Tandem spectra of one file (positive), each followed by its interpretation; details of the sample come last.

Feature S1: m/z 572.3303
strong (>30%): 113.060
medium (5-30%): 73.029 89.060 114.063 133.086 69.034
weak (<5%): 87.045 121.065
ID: By mass alone: 113.060 C6H9O2+, 89.060 C4H9O2+, 73.029 C3H5O2+, 69.034 C4H5O+. No formula scored well. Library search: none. Eluted at 8.0 min.

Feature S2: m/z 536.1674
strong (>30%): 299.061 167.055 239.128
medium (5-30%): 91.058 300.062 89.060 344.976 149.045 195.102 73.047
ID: Reads as siloxane background ion. Eluted at 8.1 min.

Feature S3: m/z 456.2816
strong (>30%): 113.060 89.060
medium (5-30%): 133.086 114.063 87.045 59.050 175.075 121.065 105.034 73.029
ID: By mass alone: 121.065 C8H9O+, 113.060 C6H9O2+, 89.060 C4H9O2+, 87.045 C4H7O2+, 73.029 C3H5O2+, 59.050 C3H7O+. No formula scored well. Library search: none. Eluted at 8.1 min.

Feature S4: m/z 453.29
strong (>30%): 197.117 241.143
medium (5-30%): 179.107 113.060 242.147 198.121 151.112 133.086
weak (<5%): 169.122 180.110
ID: By mass alone: 113.060 C6H9O2+. No formula scored well. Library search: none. Eluted at 8.1 min.

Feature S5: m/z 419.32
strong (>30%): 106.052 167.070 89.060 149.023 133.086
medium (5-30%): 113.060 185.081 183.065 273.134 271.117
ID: By mass alone: 113.060 C6H9O2+, 89.060 C4H9O2+. No formula scored well. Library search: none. Eluted at 7.9 min.

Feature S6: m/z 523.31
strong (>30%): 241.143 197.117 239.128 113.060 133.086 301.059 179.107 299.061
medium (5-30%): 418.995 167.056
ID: By mass alone: 113.060 C6H9O2+. No formula scored well. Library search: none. Eluted at 8.2 min.

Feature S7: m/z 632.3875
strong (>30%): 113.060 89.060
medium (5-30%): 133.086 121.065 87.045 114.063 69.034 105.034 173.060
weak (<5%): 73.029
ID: By mass alone: 121.065 C8H9O+, 113.060 C6H9O2+, 89.060 C4H9O2+, 87.045 C4H7O2+, 69.034 C4H5O+. No formula scored well. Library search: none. Eluted at 8.0 min.

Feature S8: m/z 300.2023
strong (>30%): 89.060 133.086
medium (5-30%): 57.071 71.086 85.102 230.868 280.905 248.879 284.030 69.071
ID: By mass alone: 89.060 C4H9O2+, 85.102 C6H13+, 71.086 C5H11+, 69.071 C5H9+. No formula scored well. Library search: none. Eluted at 8.1 min.

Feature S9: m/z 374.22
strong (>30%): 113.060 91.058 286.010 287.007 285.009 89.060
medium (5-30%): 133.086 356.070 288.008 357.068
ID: By mass alone: 113.060 C6H9O2+, 89.060 C4H9O2+. No formula scored well. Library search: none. Eluted at 8.1 min.

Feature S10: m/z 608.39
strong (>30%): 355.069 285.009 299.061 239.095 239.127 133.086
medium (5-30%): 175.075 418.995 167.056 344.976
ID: Reads as siloxane background ion. Eluted at 8.1 min.

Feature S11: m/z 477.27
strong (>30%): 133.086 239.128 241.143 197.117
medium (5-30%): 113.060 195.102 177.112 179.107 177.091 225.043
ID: By mass alone: 113.060 C6H9O2+. No formula scored well. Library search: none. Eluted at 8.0 min.

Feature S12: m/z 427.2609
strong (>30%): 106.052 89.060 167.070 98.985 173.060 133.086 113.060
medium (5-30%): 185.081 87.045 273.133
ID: By mass alone: 113.060 C6H9O2+, 89.060 C4H9O2+, 87.045 C4H7O2+. No formula scored well. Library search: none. Eluted at 7.9 min.

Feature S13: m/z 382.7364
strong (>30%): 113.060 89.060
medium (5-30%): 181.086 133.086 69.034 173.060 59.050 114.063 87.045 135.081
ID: By mass alone: 135.081 C9H11O+, 113.060 C6H9O2+, 89.060 C4H9O2+, 87.045 C4H7O2+, 69.034 C4H5O+, 59.050 C3H7O+. No formula scored well. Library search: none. Eluted at 8.1 min.

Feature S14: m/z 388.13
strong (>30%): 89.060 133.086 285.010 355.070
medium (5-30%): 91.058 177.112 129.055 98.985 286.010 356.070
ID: By mass alone: 129.055 C6H9O3+, 89.060 C4H9O2+. No formula scored well. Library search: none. Eluted at 7.9 min.

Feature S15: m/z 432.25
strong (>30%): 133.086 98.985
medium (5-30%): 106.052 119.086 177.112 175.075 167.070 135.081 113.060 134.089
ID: By mass alone: 119.086 C9H11+, 113.060 C6H9O2+. No formula scored well. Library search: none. Eluted at 8.2 min.

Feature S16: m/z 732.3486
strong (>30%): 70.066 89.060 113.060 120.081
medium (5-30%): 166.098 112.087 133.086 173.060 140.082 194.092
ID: By mass alone: 120.081 C8H10N+, 113.060 C6H9O2+, 112.087 C5H10N3+, 89.060 C4H9O2+, 70.066 C4H8N+. No formula scored well. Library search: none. Eluted at 8.0 min.

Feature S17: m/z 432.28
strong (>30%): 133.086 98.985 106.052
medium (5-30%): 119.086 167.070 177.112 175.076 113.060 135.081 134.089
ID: By mass alone: 119.086 C9H11+, 113.060 C6H9O2+. No formula scored well. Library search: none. Eluted at 8.2 min.

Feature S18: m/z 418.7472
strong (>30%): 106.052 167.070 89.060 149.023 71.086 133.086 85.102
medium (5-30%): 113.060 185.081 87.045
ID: By mass alone: 113.060 C6H9O2+, 89.060 C4H9O2+, 87.045 C4H7O2+, 85.102 C6H13+, 71.086 C5H11+. No formula scored well. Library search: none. Eluted at 8.1 min.

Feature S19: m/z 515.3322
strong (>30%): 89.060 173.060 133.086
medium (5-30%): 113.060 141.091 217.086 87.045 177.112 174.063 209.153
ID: By mass alone: 113.060 C6H9O2+, 89.060 C4H9O2+, 87.045 C4H7O2+. No formula scored well. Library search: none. Eluted at 8.0 min.

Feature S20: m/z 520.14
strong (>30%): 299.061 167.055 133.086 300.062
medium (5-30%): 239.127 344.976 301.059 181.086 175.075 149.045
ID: Reads as siloxane background ion. Eluted at 8.1 min.

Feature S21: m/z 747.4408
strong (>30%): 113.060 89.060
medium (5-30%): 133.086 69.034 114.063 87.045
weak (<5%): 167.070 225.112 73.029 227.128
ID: By mass alone: 113.060 C6H9O2+, 89.060 C4H9O2+, 87.045 C4H7O2+, 69.034 C4H5O+. No formula scored well. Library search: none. Eluted at 8.2 min.

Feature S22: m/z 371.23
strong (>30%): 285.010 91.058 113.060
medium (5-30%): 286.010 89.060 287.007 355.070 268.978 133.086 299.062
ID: Reads as siloxane background ion. Eluted at 7.9 min.

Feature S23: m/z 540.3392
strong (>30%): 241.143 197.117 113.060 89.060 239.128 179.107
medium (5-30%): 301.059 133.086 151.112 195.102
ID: By mass alone: 113.060 C6H9O2+, 89.060 C4H9O2+. No formula scored well. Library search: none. Eluted at 8.0 min.

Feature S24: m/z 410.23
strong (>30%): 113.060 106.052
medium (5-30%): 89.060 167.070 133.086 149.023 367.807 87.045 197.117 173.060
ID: By mass alone: 113.060 C6H9O2+, 89.060 C4H9O2+, 87.045 C4H7O2+. No formula scored well. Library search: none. Eluted at 8.0 min.

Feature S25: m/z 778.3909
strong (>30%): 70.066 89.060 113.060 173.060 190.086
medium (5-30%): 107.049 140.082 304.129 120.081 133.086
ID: By mass alone: 140.082 C6H10N3O+, 120.081 C8H10N+, 113.060 C6H9O2+, 107.049 C7H7O+, 89.060 C4H9O2+, 70.066 C4H8N+. No formula scored well. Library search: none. Eluted at 8.0 min.

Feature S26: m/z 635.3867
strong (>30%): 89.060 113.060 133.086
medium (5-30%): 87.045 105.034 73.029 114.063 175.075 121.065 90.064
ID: By mass alone: 121.065 C8H9O+, 113.060 C6H9O2+, 89.060 C4H9O2+, 87.045 C4H7O2+, 73.029 C3H5O2+. No formula scored well. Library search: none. Eluted at 8.2 min.

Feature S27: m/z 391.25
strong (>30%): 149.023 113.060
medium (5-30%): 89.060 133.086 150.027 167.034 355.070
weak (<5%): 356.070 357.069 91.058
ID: By mass alone: 113.060 C6H9O2+, 89.060 C4H9O2+. No formula scored well. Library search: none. Eluted at 8.1 min.

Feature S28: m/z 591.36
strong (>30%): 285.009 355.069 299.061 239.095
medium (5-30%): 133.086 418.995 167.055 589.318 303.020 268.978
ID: Reads as siloxane background ion. Eluted at 8.0 min.

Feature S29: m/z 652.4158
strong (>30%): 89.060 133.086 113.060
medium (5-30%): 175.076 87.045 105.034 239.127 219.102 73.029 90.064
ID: By mass alone: 113.060 C6H9O2+, 89.060 C4H9O2+, 87.045 C4H7O2+, 73.029 C3H5O2+. No formula scored well. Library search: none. Eluted at 8.2 min.

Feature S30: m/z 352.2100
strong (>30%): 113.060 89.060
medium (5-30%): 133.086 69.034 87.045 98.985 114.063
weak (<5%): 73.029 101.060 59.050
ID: By mass alone: 113.060 C6H9O2+, 89.060 C4H9O2+, 87.045 C4H7O2+, 69.034 C4H5O+. No formula scored well. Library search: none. Eluted at 8.0 min.

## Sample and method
Sample origin: Theonella swinhoei
Mass spectrometer: Q Exactive
Material: whole sponge
Strain: yellow chemotype
Study: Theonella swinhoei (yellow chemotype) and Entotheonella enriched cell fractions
